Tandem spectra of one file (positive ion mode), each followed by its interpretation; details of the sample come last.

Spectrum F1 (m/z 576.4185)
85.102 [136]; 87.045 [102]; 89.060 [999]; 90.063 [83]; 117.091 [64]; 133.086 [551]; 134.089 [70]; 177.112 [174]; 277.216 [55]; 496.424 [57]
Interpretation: Low-mass fragments fit 117.091 C6H13O2+, 89.060 C4H9O2+, 87.045 C4H7O2+, 85.102 C6H13+. Often a marker: 89.060 (polyethylene glycol unit); isomers are possible. RT 5.3 min.

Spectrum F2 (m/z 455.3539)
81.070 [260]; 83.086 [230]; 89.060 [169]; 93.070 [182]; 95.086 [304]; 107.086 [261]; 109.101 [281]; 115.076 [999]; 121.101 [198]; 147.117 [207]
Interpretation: Best ion formula, uncertain: C30H47O3+. RT 5.3 min.
Peak assignments: m/z 81.070 C6H9+ | m/z 83.086 C6H11+ | m/z 93.070 C7H9+ | m/z 95.086 C7H11+ | m/z 107.086 C8H11+ | m/z 109.101 C8H13+ | m/z 115.076 C6H11O2+ | m/z 121.101 C9H13+ | m/z 147.117 C11H15+

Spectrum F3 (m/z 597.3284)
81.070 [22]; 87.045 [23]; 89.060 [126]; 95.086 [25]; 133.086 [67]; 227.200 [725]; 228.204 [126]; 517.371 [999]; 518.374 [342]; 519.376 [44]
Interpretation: [M+Na]+ of C26H54O11S; a weak lead is CCCCCCCCCCCCOCCOCCOCCOCCOCCOCCOCCOS(=O)(=O)O or something close to it. Likely class: Organic sulfuric acids and derivatives. This ion alone may not settle the call. RT 5.4 min.
Peak assignments: m/z 89.060 C4H9O2+ | m/z 227.200 C14H27O2+ | m/z 517.371 C26H54NaO8+ (loss of SO3)

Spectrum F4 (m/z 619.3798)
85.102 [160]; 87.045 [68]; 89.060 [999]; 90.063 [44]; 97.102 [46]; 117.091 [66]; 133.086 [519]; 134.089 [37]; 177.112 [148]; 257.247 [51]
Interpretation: Tentative formulas, best first: C30H55N2O11+ (score 0.15, explains 90%). Low-mass fragments fit 117.091 C6H13O2+, 89.060 C4H9O2+, 87.045 C4H7O2+, 85.102 C6H13+. Often a marker: 89.060 (polyethylene glycol unit); isomers are possible. RT 5.4 min.

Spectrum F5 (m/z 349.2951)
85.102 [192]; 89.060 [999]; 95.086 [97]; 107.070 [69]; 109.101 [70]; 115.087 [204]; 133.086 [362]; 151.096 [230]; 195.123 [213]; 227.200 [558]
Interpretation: [M+H]+ of C19H40O5; a weak lead is 2-[2-[2-(2-undecoxyethoxy)ethoxy]ethoxy]ethanol, CCCCCCCCCCCOCCOCCOCCOCCO or something close to it. Likely class: Organooxygen compounds. RT 5.4 min.
Peak assignments: m/z 85.102 C6H13+ | m/z 95.086 C7H11+ | m/z 107.070 C4H11O3+ | m/z 109.101 C8H13+ | m/z 151.096 C6H15O4+ (loss of C13H26O) | m/z 195.123 C8H19O5+ (loss of C11H22)
Structure candidates for C19H40O5 [M+H]+, most likely first: 0.51 2-[2-[2-(2-undecoxyethoxy)ethoxy]ethoxy]ethanol, CCCCCCCCCCCOCCOCCOCCOCCO | 0.05 2-[2-[2-[2-(3-methyldecoxy)ethoxy]ethoxy]ethoxy]ethanol, CCCCCCCC(C)CCOCCOCCOCCOCCO | 0.44 none of these

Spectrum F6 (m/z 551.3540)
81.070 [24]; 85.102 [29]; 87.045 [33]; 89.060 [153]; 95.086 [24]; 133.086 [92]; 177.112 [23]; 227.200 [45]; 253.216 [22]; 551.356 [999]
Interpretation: Likely formula C29H52O8 ([M+Na]+, ion C29H52NaO8+). A better scan would help confirm this. RT 5.5 min.
Peak assignments: m/z 81.070 C6H9+ | m/z 85.102 C6H13+ | m/z 87.045 C4H7O2+ | m/z 95.086 C7H11+ | m/z 227.200 C14H27O2+ | m/z 253.216 C16H29O2+ | m/z 551.356 precursor
Structure candidates for C29H52O8 [M+Na]+, most likely first: 0.29 CCCCCCC(C)(C)c1ccc(OCCOCCOCCOCCOCCOCCOCCO)cc1 | 0.04 CCCCCCCCCc1ccc(OCCOCCOCCOCCOCCOCCOCCO)cc1 | 0.67 none of these

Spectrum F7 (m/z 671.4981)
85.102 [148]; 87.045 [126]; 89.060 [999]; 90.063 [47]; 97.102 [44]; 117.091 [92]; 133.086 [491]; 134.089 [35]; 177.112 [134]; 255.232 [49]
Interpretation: Best ion formula, uncertain: C34H71O12+. Likely class: Organooxygen compounds. RT 5.5 min.
Peak assignments: m/z 85.102 C6H13+ | m/z 87.045 C4H7O2+ | m/z 89.060 C4H9O2+ | m/z 97.102 C7H13+ | m/z 117.091 C6H13O2+ | m/z 177.112 C8H17O4+ | m/z 255.232 C16H31O2+

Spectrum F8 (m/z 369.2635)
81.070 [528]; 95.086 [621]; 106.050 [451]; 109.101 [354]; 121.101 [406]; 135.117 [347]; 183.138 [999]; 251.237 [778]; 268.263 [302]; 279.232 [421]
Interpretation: Tentative formulas, best first: C21H37O5+ (score 0.76, explains 82%). The first would be C21H36O5 as [M+H]+. If C21H37O5+: fragment formulas: 279.232 C18H31O2+, 251.237 C17H31O+, 183.138 C11H19O2+, 135.117 C10H15+, 121.101 C9H13+, 109.101 C8H13+, 95.086 C7H11+, 81.070 C6H9+. RT 5.5 min.

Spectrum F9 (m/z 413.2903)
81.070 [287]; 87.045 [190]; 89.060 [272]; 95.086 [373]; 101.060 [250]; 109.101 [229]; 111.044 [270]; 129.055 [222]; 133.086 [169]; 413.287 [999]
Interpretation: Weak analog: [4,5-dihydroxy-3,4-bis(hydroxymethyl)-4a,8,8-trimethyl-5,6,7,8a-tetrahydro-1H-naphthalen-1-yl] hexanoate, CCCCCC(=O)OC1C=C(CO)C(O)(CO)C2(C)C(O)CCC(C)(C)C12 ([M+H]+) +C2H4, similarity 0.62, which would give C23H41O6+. Tentative formulas, best first: C23H41O6+ (score 0.87, explains 96%). The first would be C23H40O6 as [M+H]+. If C23H41O6+: main product ions: 129.055 C6H9O3+, 111.044 C6H7O2+, 109.101 C8H13+, 101.060 C5H9O2+, 95.086 C7H11+, 87.045 C4H7O2+, 81.070 C6H9+. RT 5.6 min.

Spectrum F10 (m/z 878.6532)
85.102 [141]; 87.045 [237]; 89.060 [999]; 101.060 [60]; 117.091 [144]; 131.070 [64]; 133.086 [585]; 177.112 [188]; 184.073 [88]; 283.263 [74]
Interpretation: Low-mass fragments fit 117.091 C6H13O2+, 101.060 C5H9O2+, 89.060 C4H9O2+, 87.045 C4H7O2+, 85.102 C6H13+. Often a marker: 89.060 (polyethylene glycol unit); isomers are possible. RT 5.6 min.

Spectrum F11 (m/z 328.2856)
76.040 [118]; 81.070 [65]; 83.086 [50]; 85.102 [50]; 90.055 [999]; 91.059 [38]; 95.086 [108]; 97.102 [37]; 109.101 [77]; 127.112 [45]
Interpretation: Likely formula C19H37NO3 ([M+H]+, ion C19H38NO3+). Likely class: Carboxylic acids and derivatives. RT 5.6 min.
Peak assignments: m/z 76.040 C2H6NO2+ | m/z 81.070 C6H9+ | m/z 83.086 C6H11+ | m/z 85.102 C6H13+ | m/z 90.055 C3H8NO2+ | m/z 95.086 C7H11+ | m/z 109.101 C8H13+ | m/z 127.112 C8H15O+
Structure candidates for C19H37NO3 [M+H]+, most likely first: 0.30 Ala-C16:0, CCCCCCCCCCCCCCCC(=O)NC(C)C(=O)O | 0.70 none of these

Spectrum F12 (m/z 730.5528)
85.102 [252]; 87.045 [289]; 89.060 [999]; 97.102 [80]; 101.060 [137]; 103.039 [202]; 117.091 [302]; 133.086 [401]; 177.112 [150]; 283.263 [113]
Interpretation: Low-mass fragments fit 117.091 C6H13O2+, 103.039 C4H7O3+, 101.060 C5H9O2+, 97.102 C7H13+, 89.060 C4H9O2+, 87.045 C4H7O2+, 85.102 C6H13+. Often a marker: 89.060 (polyethylene glycol unit); isomers are possible. RT 5.7 min.

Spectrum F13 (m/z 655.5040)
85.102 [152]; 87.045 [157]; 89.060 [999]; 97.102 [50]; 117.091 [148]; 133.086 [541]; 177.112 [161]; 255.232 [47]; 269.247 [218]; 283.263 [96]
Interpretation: Low-mass fragments fit 117.091 C6H13O2+, 97.102 C7H13+, 89.060 C4H9O2+, 87.045 C4H7O2+, 85.102 C6H13+. Often a marker: 89.060 (polyethylene glycol unit); isomers are possible. RT 5.7 min.

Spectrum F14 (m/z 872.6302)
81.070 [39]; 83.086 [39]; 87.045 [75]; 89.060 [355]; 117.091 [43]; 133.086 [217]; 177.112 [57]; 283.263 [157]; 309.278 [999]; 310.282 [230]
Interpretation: Likely formula C44H86O15 ([M+NH4]+, ion C44H90NO15+). RT 5.8 min.
Peak assignments: m/z 87.045 C4H7O2+ | m/z 89.060 C4H9O2+ | m/z 117.091 C6H13O2+ | m/z 177.112 C8H17O4+ | m/z 283.263 C18H35O2+ | m/z 309.278 C20H37O2+
Structure candidates for C44H86O15 [M+NH4]+, most likely first: 0.20 CCCCCCCCC=CCCCCCCCC(=O)OCCOCCOCCOCCOCCOCCOCCOCCOCCOCCOCCOCCOCCO (in silico) | 0.80 none of these

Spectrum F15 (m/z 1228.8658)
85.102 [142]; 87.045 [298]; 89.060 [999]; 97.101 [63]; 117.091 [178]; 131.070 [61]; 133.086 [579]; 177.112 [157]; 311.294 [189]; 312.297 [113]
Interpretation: Likely formula C60H122O23 ([M+NH4]+, ion C60H126NO23+). RT 5.9 min.
Peak assignments: m/z 85.102 C6H13+ | m/z 87.045 C4H7O2+ | m/z 89.060 C4H9O2+ | m/z 97.101 C7H13+ | m/z 117.091 C6H13O2+ | m/z 131.070 C6H11O3+ | m/z 177.112 C8H17O4+ | m/z 311.294 C20H39O2+
Structure candidates for C60H122O23 [M+NH4]+, most likely first: 0.34 CCCCCCCCCCCCCCCCOCCOCCOCCOCCOCCOCCOCCOCCOCCOCCOCCOCCOCCOCCOCCOCCOCCOCCOCCOCCOCCOCCO | 0.03 CCCCCCCCCCCCCCC(C)OCCOCCOCCOCCOCCOCCOCCOCCOCCOCCOCCOCCOCCOCCOCCOCCOCCOCCOCCOCCOCCOCCO (in silico) | 0.63 none of these

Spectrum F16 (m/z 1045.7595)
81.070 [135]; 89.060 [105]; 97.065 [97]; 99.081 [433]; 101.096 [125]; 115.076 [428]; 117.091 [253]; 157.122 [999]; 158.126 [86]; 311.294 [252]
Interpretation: Low-mass fragments fit 117.091 C6H13O2+, 115.076 C6H11O2+, 101.096 C6H13O+, 99.081 C6H11O+, 97.065 C6H9O+, 89.060 C4H9O2+, 81.070 C6H9+. RT 6.0 min.

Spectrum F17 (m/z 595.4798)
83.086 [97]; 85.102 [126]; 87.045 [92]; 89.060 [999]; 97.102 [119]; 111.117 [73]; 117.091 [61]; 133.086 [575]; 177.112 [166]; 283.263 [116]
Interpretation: Likely formula C32H66O9 ([M+H]+, ion C32H67O9+). RT 6.0 min.
Peak assignments: m/z 83.086 C6H11+ | m/z 85.102 C6H13+ | m/z 87.045 C4H7O2+ | m/z 97.102 C7H13+ | m/z 111.117 C8H15+ | m/z 117.091 C6H13O2+ | m/z 283.263 C18H35O2+

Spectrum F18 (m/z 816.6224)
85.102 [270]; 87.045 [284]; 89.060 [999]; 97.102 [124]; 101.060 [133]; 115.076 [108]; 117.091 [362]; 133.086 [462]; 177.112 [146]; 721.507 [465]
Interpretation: Low-mass fragments fit 117.091 C6H13O2+, 115.076 C6H11O2+, 101.060 C5H9O2+, 97.102 C7H13+, 89.060 C4H9O2+, 87.045 C4H7O2+, 85.102 C6H13+. Often a marker: 89.060 (polyethylene glycol unit); isomers are possible. RT 6.0 min.

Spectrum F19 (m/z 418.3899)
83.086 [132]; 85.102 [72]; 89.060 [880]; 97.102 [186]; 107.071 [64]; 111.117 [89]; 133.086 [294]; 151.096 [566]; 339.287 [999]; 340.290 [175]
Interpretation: Likely formula C24H48O4 ([M+NH4]+, ion C24H52NO4+). Likely class: Organooxygen compounds. RT 6.1 min.
Peak assignments: m/z 83.086 C6H11+ | m/z 85.102 C6H13+ | m/z 97.102 C7H13+ | m/z 107.071 C4H11O3+ | m/z 111.117 C8H15+ | m/z 151.096 C6H15O4+
Structure candidates for C24H48O4 [M+NH4]+, most likely first: 0.44 2-[2-[2-[(Z)-octadec-9-enoxy]ethoxy]ethoxy]ethanol, CCCCCCCCC=CCCCCCCCCOCCOCCOCCO | 0.56 none of these

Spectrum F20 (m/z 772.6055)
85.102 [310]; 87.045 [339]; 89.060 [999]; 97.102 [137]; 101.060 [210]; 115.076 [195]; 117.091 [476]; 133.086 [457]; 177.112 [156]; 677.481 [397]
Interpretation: Likely formula C40H80O12 ([M+NH4]+, ion C40H84NO12+). What was isolated is the M+2 isotope of that ion. RT 6.1 min.

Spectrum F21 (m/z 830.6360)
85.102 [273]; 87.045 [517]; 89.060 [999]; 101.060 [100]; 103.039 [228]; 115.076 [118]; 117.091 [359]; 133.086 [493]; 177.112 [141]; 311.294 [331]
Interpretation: Low-mass fragments fit 117.091 C6H13O2+, 115.076 C6H11O2+, 103.039 C4H7O3+, 101.060 C5H9O2+, 89.060 C4H9O2+, 87.045 C4H7O2+, 85.102 C6H13+. Often a marker: 89.060 (polyethylene glycol unit); isomers are possible. RT 6.1 min.

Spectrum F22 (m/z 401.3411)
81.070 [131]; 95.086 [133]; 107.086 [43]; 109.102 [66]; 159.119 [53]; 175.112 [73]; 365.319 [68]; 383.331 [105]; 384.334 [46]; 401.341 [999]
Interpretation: [M+H]+ of C27H44O2; probably 7-Oxocholesterol, CC(C)CCCC(C)C1CCC2C3C(=O)C=C4CC(O)CCC4(C)C3CCC12C or a near isomer. Likely class: Steroids and steroid derivatives. RT 6.1 min.
Peak assignments: m/z 81.070 C6H9+ | m/z 95.086 C7H11+ | m/z 107.086 C8H11+ | m/z 109.102 C8H13+ | m/z 175.112 C12H15O+ | m/z 365.319 C27H41+ (loss of 2 H2O) | m/z 383.331 C27H43O+ (loss of H2O) | m/z 401.341 precursor
Structure candidates for C27H44O2 [M+H]+, most likely first: 0.44 7-Oxocholesterol, CC(C)CCCC(C)C1CCC2C3C(=O)C=C4CC(O)CCC4(C)C3CCC12C | 0.06 CC(C)CCCC(C)C1CCC2C3C(=O)C4OC45CCCCC5(C)C3CCC12C | 0.04 7-Dehydrocholesterol 5,6-oxide, CC(C)CCCC(C)C1CCC2C3=CC4OC45CC(O)CCC5(C)C3CCC21C | 0.46 none of these

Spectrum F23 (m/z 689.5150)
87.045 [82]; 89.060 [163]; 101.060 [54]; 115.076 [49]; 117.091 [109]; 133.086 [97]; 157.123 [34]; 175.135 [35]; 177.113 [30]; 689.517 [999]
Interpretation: Likely formula C36H74O10 ([M+Na]+, ion C36H74NaO10+). Likely class: Organooxygen compounds. This ion alone may not settle the call. RT 6.3 min.
Peak assignments: m/z 87.045 C4H7O2+ | m/z 101.060 C5H9O2+ | m/z 115.076 C6H11O2+ | m/z 117.091 C6H13O2+ | m/z 157.123 C9H17O2+ | m/z 689.517 precursor

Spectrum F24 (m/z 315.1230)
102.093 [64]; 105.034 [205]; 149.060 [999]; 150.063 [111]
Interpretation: [M+H]+ of C18H18O5; probably Diethylene glycol dibenzoate, O=C(OCCOCCOC(=O)c1ccccc1)c1ccccc1 or a near isomer. RT 8.6 min.
Peak assignments: m/z 105.034 C7H5O+ | m/z 149.060 C9H9O2+ (loss of C9H10O3)
Structure candidates for C18H18O5 [M+H]+, most likely first: 0.42 Diethylene glycol dibenzoate, O=C(OCCOCCOC(=O)c1ccccc1)c1ccccc1 | 0.58 none of these

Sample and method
Sample origin: Homo sapiens
MS platform: Q Exactive
Study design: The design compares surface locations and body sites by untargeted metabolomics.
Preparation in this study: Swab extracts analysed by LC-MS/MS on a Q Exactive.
Sample metadata: material: skin swab
Study: MS Human habitat Group 3
